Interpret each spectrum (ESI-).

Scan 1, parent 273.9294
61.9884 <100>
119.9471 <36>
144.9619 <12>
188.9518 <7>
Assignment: Reads as inorganic or metal-containing ion. (p = 0.80). Retention time: 66 s. CE 77.

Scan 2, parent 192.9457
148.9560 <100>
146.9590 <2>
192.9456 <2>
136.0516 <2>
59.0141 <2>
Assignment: Reads as inorganic or metal-containing ion. A better scan would help confirm this. (p = 0.78). Retention time: 67 s. CE 77.

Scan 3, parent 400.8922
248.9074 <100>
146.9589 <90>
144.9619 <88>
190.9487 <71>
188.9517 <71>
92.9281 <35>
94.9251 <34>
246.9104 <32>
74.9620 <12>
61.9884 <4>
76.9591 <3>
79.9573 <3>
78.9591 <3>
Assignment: Reads as inorganic or metal-containing ion. (p = 0.80). Retention time: 67 s. CE 77.

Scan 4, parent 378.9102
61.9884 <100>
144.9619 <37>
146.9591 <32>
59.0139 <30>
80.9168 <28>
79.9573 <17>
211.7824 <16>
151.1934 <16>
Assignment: Composition C14H7Cl4O4-; not identified further. This ion alone may not settle the call. Much of the strong signal is not assigned to this ion. Retention time: 68 s. CE 77.

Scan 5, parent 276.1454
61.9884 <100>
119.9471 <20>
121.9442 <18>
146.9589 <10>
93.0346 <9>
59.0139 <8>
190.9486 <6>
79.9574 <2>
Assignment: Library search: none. Tentative formulas, best first: C12H22NO6- (48% of fragment height). Assuming C12H22NO6-: fragment formulas: 93.0346 C6H5O-, 59.0139 C2H3O2-. Retention time: 68 s. CE 77.

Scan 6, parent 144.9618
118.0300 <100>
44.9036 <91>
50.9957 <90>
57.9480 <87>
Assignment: Tentative composition C6H3Cl2-. Much of the strong signal is not assigned to this ion. Retention time: 69 s. CE 77.

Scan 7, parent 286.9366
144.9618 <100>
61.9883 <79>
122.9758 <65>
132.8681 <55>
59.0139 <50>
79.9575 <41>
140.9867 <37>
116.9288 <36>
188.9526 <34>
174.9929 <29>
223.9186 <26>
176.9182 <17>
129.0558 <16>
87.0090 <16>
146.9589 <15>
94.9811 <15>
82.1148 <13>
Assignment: Reads as inorganic or metal-containing ion. (p = 0.80). Retention time: 69 s. CE 77.

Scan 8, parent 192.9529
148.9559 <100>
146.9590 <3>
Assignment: Reads as inorganic or metal-containing ion. (p = 0.65) The spectrum may be mixed. Retention time: 69 s. CE 77.

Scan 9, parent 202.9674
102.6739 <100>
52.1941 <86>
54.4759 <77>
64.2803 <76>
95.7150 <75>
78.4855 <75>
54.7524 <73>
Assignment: Composition C8H5Cl2O2-; not identified further. A better scan would help confirm this. Much of the strong signal is not assigned to this ion. The spectrum may be mixed. Retention time: 70 s. CE 77.

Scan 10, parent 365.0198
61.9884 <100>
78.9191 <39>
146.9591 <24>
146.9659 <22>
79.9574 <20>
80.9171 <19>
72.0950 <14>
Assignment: Reads as inorganic or metal-containing ion. (p = 0.80). Retention time: 70 s. CE 77.

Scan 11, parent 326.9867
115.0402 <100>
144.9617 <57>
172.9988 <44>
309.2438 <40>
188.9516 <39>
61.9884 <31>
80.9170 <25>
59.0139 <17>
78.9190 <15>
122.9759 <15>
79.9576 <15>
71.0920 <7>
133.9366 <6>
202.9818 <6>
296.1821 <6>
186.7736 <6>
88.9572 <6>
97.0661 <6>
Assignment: Reads as inorganic or metal-containing ion. A better scan would help confirm this. (p = 0.78). Retention time: 71 s. CE 77.

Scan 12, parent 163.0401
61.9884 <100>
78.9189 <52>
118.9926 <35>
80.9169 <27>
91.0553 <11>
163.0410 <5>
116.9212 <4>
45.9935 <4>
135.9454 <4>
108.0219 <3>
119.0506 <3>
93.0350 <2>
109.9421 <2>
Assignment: Composition C9H7O3-; not identified further. Much of the strong signal is not assigned to this ion. Retention time: 71 s. CE 77.

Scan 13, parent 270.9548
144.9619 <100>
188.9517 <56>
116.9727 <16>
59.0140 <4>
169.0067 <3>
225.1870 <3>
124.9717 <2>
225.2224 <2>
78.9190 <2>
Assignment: Reads as inorganic or metal-containing ion. (p = 0.80). Retention time: 72 s. CE 77.

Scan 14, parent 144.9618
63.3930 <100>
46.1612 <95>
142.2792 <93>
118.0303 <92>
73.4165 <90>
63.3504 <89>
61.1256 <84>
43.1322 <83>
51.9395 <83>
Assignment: Composition C6H3Cl2-; not identified further. Possibly formed in the source. Much of the strong signal is not assigned to this ion. Retention time: 73 s. CE 77.

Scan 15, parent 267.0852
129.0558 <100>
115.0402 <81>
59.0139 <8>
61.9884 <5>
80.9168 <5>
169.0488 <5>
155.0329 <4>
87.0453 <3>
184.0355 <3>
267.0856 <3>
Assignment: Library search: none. No formula scored well. Low-mass fragments fit 129.0558 C6H9O3-, 115.0402 C5H7O3-, 59.0139 C2H3O2-. Retention time: 76 s. CE 77.

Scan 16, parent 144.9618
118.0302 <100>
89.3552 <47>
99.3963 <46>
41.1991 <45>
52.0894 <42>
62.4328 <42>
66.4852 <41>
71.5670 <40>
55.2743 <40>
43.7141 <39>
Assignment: Composition C6H3Cl2-; not identified further. Possibly formed in the source. Much of the strong signal is not assigned to this ion. Retention time: 77 s. CE 77.

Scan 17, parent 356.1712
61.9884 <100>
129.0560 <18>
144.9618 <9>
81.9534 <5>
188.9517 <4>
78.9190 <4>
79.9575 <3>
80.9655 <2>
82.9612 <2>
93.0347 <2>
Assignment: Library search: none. Tentative formulas, best first: C17H26NO7- (42% of fragment height). Low-mass fragments fit 129.0560 C6H9O3-. Retention time: 78 s. CE 77.

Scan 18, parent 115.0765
87.0452 <100> <C4H7O2- (loss of C2H4)>
115.0765 <13> <C6H11O2- (precursor)>
85.0294 <11> <C4H5O2- (loss of C2H6)>
Assignment: C6H11O2-; most likely C6H12O2 as [M-H]-. No structure assigned. A better scan would help confirm this. (p = 0.82) The spectrum may be mixed. Retention time: 78 s. CE 77.
Candidates for C6H12O2 [M-H]-, with the chance of each: hexanoate, CCCCCC(=O)O, p=0.32; 2-Methylvaleric Acid, CCCC(C)C(=O)O, p=0.14; 2-ethylbutyric acid, CCC(CC)C(=O)O, p=0.13; something else, p=0.41

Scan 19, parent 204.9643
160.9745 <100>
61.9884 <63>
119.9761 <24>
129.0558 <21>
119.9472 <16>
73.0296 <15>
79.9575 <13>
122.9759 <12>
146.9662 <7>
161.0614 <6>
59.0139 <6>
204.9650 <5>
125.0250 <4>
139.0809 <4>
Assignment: Reads as inorganic or metal-containing ion. (p = 0.80). Retention time: 80 s. CE 77.

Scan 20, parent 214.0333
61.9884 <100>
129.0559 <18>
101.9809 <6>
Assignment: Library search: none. Tentative formulas, best first: C6H7F3NO4- (52% of fragment height). Retention time: 81 s. CE 77.

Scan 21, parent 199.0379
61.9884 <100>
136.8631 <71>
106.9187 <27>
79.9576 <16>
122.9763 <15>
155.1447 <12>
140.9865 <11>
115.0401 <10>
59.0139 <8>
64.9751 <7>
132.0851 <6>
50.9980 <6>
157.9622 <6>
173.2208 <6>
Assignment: Reads as inorganic or metal-containing ion. (p = 0.80). Retention time: 81 s. CE 77.

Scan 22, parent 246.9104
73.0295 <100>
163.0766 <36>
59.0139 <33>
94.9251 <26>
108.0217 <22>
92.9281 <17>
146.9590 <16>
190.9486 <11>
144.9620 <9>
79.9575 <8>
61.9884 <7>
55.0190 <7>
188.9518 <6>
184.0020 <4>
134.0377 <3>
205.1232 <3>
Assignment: Reads as inorganic or metal-containing ion. (p = 0.80). Retention time: 82 s. CE 77.

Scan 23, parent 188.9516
144.9618 <100> <C6H3Cl2- (loss of CO2)>
188.9520 <4> <C7H3Cl2O2- (precursor)>
Assignment: C7H3Cl2O2-; most likely C7H4Cl2O2 as [M-H]-. No structure assigned. Class: Benzene and substituted derivatives. A better scan would help confirm this. (p = 0.92). Retention time: 83 s. CE 77.
Candidates for C7H4Cl2O2 [M-H]-, with the chance of each: 2,4-Dichlorobenzoic acid, O=C(O)c1ccc(Cl)cc1Cl, p=0.37; 3,4-dichlorobenzoic acid, O=C(O)c1ccc(Cl)c(Cl)c1, p=0.13; 2,5-dichlorobenzoic acid, O=C(O)c1cc(Cl)ccc1Cl, p=0.12; something else, p=0.38

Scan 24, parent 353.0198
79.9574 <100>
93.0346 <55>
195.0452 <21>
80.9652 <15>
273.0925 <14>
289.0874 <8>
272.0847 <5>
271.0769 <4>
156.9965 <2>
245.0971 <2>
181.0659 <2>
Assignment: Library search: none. Tentative formulas, best first: C12H9N4O7S- (52% of fragment height). Low-mass fragments fit 93.0346 C6H5O-. Possible markers: 93.0346 (phenolate). The spectrum may be mixed. Retention time: 83 s. CE 77.

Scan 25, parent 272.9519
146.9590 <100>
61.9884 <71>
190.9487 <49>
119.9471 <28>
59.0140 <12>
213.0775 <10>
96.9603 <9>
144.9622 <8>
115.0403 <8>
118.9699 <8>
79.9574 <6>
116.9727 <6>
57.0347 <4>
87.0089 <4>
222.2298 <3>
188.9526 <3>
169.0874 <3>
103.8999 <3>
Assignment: Reads as inorganic or metal-containing ion. (p = 0.80). Retention time: 83 s. CE 77.

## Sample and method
Species: Mus musculus
MS platform: Thermo orbitrap exploris 240
Preparation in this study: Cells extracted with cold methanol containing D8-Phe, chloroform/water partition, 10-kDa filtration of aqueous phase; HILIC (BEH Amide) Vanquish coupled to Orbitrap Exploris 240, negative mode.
Sample: genotype: control (empty vector); treatment: unlabeled BCAA; material: differentiated brown adipocytes; chromatography: HILIC; ACQUITY UPLC BEH Amide (100 × 2.1mm, 1.7um)
Data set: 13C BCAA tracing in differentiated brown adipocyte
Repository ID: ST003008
